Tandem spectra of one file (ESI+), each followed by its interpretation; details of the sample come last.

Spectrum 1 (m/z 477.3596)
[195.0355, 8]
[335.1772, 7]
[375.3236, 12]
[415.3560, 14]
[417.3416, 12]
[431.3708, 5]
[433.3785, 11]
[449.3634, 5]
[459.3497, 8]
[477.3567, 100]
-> Tentative composition C29H49O5+. Retention 293 s.

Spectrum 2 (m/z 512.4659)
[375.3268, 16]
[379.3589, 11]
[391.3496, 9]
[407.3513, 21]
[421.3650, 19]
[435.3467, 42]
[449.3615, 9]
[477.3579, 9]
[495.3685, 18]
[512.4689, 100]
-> Tentative composition C31H62NO4+. A better scan would help confirm this. Retention 303 s.

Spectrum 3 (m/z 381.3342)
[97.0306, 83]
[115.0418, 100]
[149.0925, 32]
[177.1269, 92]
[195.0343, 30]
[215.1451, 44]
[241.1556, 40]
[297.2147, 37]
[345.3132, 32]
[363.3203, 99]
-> Losses from the precursor: 2 H2O to 345.3132. Retention 294 s.

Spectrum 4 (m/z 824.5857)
[184.0730, 15] [C5H15NO4P+]
[423.3286, 1]
[449.2812, 1] [C26H42O4P+]
[621.3342, 1]
[639.4855, 2]
[665.5141, 1]
[763.3804, 1]
[806.5691, 29] [C46H81NO8P+]
[806.6164, 1]
[824.5790, 100] [precursor]
-> Tentative composition C46H83NO9P+. Retention 296 s.

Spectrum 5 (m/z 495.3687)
[125.0606, 14] [C7H9O2+]
[153.0552, 22] [C8H9O3+]
[165.0909, 6] [C10H13O2+]
[363.3382, 7]
[375.3300, 15]
[389.3387, 6]
[391.3503, 16]
[419.3528, 100] [C27H47O3+]
[435.3566, 12]
[495.3672, 85] [precursor]
-> Tentative composition C29H51O6+. A better scan would help confirm this. Retention 293 s.

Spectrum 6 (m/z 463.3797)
[125.0603, 9] [C7H9O2+]
[127.0389, 6] [C6H7O3+]
[167.0692, 11]
[177.0904, 10] [C11H13O2+]
[337.3440, 7]
[399.3613, 8] [C28H47O+]
[403.3560, 25] [C27H47O2+]
[427.3602, 17] [C29H47O2+]
[445.3674, 61] [C29H49O3+]
[463.3787, 100] [precursor]
-> Composition C29H51O4+; not identified further. A better scan would help confirm this. Retention 295 s.

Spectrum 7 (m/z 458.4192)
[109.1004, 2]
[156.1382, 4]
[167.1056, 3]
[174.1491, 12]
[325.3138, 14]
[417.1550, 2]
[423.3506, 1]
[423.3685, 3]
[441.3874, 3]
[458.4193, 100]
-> Tentative composition C27H56NO4+. A better scan would help confirm this. Retention 298 s.

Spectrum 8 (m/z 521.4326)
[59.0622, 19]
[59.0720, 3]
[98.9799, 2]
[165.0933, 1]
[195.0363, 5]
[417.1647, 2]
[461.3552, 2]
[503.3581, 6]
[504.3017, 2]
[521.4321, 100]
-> Composition C31H57N2O4+; not identified further. Another ion of the same compound would help confirm this. Retention 293 s.

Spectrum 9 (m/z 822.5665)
[184.0729, 12] [C5H15NO4P+]
[195.0343, 3]
[201.0441, 4]
[621.3337, 2]
[622.3160, 3]
[628.3176, 5]
[681.5145, 3] [C43H69O6+]
[763.4927, 2] [C43H72O9P+]
[804.5502, 4] [C46H79NO8P+]
[822.5641, 100] [precursor]
-> Likely formula C46H80NO9P ([M+H]+, ion C46H81NO9P+). Class: Glycerophospholipids. Retention 281 s.

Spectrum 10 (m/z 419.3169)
[57.0733, 12]
[71.0884, 14]
[85.1031, 16]
[125.0564, 10]
[127.1476, 20] [C9H19+]
[149.0235, 100] [C8H5O3+]
[153.0556, 32] [C8H9O3+]
[275.1634, 14] [C17H23O3+]
[293.1718, 16]
[419.3184, 54] [precursor]
-> Likely Diisononyl phthalate, CC(C)CCCCCCOC(=O)c1ccccc1C(=O)OCCCCCCC(C)C or a close isomer (C26H42O4, [M+H]+). Class: Benzene and substituted derivatives. Retention 292 s.
Candidates for C26H42O4 [M+H]+, with the chance of each: 0.74 Diisononyl phthalate, CC(C)CCCCCCOC(=O)c1ccccc1C(=O)OCCCCCCC(C)C; 0.08 Bis(3,5,5-trimethylhexyl) phthalate, CC(CCOC(=O)c1ccccc1C(=O)OCCC(C)CC(C)(C)C)CC(C)(C)C; 0.18 something else

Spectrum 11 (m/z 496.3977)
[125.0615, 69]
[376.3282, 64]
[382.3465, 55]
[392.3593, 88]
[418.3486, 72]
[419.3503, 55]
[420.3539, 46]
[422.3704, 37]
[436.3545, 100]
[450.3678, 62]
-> Tentative composition C29H54NO5+. A better scan would help confirm this. Retention 301 s.

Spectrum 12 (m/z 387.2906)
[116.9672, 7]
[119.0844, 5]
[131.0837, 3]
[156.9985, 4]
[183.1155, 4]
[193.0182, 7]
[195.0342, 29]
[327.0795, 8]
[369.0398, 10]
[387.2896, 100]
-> Tentative composition C25H39O3+. Retention 302 s.

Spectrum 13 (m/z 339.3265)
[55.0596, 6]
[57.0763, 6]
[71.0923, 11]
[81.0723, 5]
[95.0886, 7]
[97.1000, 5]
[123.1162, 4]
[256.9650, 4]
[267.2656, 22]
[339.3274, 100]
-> Composition C22H43O2+; not identified further. A better scan would help confirm this. Retention 292 s.

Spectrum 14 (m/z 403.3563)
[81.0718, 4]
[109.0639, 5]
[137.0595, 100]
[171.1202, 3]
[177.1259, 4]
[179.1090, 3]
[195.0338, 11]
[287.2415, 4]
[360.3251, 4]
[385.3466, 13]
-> Losses from the precursor: H2O to 385.3466. Candidate ion formulas, none certain: C27H47O2+ (score 0.82, explains 41%). Under C27H47O2+: assigned ions: 385.3466 C27H45O+, 137.0595 C8H9O2+. Retention 302 s.

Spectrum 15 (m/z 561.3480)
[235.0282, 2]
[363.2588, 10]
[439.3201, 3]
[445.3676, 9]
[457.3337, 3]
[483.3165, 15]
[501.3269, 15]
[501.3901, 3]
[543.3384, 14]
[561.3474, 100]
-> Losses from the precursor: H2O to 543.3384, C2H4O2 to 501.3269. Candidate ion formulas, none certain: C30H49N4O4S+ (score 0.25, explains 93%). Retention 299 s.

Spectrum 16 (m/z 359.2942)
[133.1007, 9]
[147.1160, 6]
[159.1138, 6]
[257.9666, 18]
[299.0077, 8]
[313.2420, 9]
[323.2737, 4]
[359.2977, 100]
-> Composition C24H39O2+; not identified further. A better scan would help confirm this. Retention 292 s.

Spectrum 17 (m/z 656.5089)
[155.1058, 4]
[195.0373, 8]
[383.2450, 52] [C21H35O6+]
[444.3850, 6]
[462.4003, 4]
[467.3762, 63] [C28H51O5+]
[527.1965, 3]
[591.3705, 3]
[615.1945, 3]
[656.5112, 100] [precursor]
-> Tentative composition C37H70NO8+. Retention 288 s.

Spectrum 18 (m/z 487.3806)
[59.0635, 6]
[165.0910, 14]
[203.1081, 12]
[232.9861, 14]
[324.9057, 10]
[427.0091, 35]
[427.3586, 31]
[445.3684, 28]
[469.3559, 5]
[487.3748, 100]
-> Losses from the precursor: C2H2O to 445.3684, C2H4O2 to 427.3586. Retention 290 s.

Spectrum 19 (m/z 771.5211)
[151.1197, 1]
[336.2126, 1]
[337.2757, 100] [C21H37O3+]
[337.3080, 3]
[599.4976, 7]
[599.5286, 10] [C36H71O6+]
[621.2855, 3]
[753.5127, 9] [C42H74O9P+]
[753.5583, 1]
[771.5146, 60] [precursor]
-> Likely formula C42H75O10P ([M+H]+, ion C42H76O10P+). Retention 286 s.

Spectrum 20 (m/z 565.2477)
[215.1431, 4] [C15H19O+]
[223.0523, 19] [C11H12O3P+]
[271.2063, 7] [C19H27O+]
[279.1150, 14] [C15H20O3P+]
[335.1774, 10]
[371.0549, 5]
[397.0627, 5] [C17H19O7P2+]
[453.1238, 21] [C21H27O7P2+]
[509.1867, 69] [C25H35O7P2+]
[565.2489, 100] [precursor]
-> Tentative composition C29H43O7P2+. Retention 283 s.

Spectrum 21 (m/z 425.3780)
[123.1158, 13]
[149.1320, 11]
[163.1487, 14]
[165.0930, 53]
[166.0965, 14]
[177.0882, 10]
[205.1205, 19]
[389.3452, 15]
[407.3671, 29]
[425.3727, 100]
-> Composition C30H49O+; not identified further. Retention 298 s.

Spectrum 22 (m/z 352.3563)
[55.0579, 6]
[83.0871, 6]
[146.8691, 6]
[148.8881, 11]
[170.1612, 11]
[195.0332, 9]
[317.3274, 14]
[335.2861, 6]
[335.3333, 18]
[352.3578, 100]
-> Tentative composition C23H46NO+. A better scan would help confirm this. Retention 297 s.

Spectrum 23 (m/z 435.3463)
[165.0924, 6] [C10H13O2+]
[195.0373, 6]
[352.2295, 4]
[371.3244, 5]
[373.3398, 9]
[373.3654, 4]
[375.3274, 41] [C25H43O2+]
[399.3242, 6] [C27H43O2+]
[417.3364, 26] [C27H45O3+]
[435.3465, 100] [precursor]
-> Tentative composition C27H47O4+. A better scan would help confirm this. Retention 292 s.

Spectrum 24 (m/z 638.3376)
[223.0527, 7] [C11H12O3P+]
[271.2067, 6] [C19H27O+]
[279.1157, 9]
[335.1788, 10]
[397.0612, 3]
[453.1248, 13] [C21H27O7P2+]
[509.1879, 40] [C25H35O7P2+]
[565.2503, 33] [C29H43O7P2+]
[621.3131, 100] [C33H51O7P2+]
[638.3389, 14] [precursor]
-> Tentative composition C33H54NO7P2+. Retention 280 s.
Candidates for C33H50O7P2 [M+NH4]+, with the chance of each: 0.39 CC(C)(C)c1ccc(OP2OCC3(CO2)COP(=O)(Oc2ccc(C(C)(C)C)cc2C(C)(C)C)OC3)c(C(C)(C)C)c1; 0.61 something else

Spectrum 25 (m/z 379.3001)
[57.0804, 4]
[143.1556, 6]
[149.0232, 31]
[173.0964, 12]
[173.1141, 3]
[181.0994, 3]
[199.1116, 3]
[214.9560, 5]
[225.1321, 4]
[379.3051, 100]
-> Small ions: 143.1556 C8H19N2+. Retention 289 s.

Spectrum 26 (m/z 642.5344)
[313.2738, 22] [C19H37O3+]
[351.2530, 25] [C21H35O4+]
[430.3979, 12]
[448.4110, 13]
[467.3720, 41] [C28H51O5+]
[507.4078, 40]
[589.4821, 57] [C37H65O5+]
[607.4926, 40] [C37H67O6+]
[625.4105, 22]
[642.5272, 100] [precursor]
-> Likely formula C37H68O7 ([M+NH4]+, ion C37H72NO7+). Retention 299 s.

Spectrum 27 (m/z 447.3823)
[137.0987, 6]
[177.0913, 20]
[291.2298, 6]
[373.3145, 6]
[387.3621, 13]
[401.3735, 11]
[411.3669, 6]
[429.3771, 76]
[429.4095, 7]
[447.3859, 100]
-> Losses from the precursor: C2H4O2 to 387.3621. Retention 279 s.

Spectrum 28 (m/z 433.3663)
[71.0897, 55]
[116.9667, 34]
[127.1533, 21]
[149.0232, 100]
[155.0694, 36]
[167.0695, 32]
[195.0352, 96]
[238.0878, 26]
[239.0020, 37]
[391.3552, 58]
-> Tentative composition C28H49O3+. A better scan would help confirm this. Retention 300 s.

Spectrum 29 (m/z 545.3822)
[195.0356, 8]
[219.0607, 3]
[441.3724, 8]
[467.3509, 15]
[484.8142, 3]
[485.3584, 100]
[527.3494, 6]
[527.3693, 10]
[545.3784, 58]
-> Losses from the precursor: C2H4O2 to 485.3584. Candidate ion formulas, none certain: C28H53N2O8+ (score 0.85, explains 85%). The first would be C28H52N2O8 as [M+H]+. Under C28H53N2O8+: assigned ions: 527.3693 C28H51N2O7+, 485.3584 C26H49N2O6+, 467.3509 C26H47N2O5+, 441.3724 C25H49N2O4+. Retention 296 s.

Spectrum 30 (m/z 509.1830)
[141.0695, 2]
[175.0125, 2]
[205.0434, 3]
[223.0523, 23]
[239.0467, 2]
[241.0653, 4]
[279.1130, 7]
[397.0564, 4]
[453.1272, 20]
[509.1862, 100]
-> Likely metal adduct ion. Retention 285 s.

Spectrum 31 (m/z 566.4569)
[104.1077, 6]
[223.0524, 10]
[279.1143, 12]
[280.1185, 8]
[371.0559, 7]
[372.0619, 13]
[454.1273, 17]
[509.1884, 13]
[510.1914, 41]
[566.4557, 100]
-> Tentative composition C30H65NO6P+. Retention 280 s.

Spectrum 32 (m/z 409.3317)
[151.0749, 16] [C9H11O2+]
[163.0751, 8] [C10H11O2+]
[165.0909, 18] [C10H13O2+]
[177.0905, 15] [C11H13O2+]
[191.1064, 10] [C12H15O2+]
[251.1630, 8] [C15H23O3+]
[335.2596, 8] [C21H35O3+]
[373.3085, 8] [C25H41O2+]
[391.3224, 9] [C25H43O3+]
[409.3315, 100] [precursor]
-> Tentative composition C25H45O4+. A better scan would help confirm this. Retention 297 s.

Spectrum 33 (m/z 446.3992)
[139.0755, 22] [C8H11O2+]
[140.0785, 9]
[165.0906, 5] [C10H13O2+]
[193.0862, 5]
[289.2892, 6] [C21H37+]
[290.2926, 15]
[307.2997, 9] [C21H39O+]
[308.3035, 19]
[418.3777, 15]
[428.3887, 100] [C29H50NO+]
-> Tentative composition C29H52NO2+. A better scan would help confirm this. Retention 302 s.

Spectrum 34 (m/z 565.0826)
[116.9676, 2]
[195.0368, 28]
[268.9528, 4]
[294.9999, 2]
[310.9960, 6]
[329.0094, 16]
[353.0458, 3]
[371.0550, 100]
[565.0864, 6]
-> Candidate ion formulas, none certain: C27H22N2O8PS+ (score 0.09, explains 100%). Retention 301 s.

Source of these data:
Species named by the depositors: Homo sapiens/Rattus norvegicus
Run details: method: QTOF positive mode
Title: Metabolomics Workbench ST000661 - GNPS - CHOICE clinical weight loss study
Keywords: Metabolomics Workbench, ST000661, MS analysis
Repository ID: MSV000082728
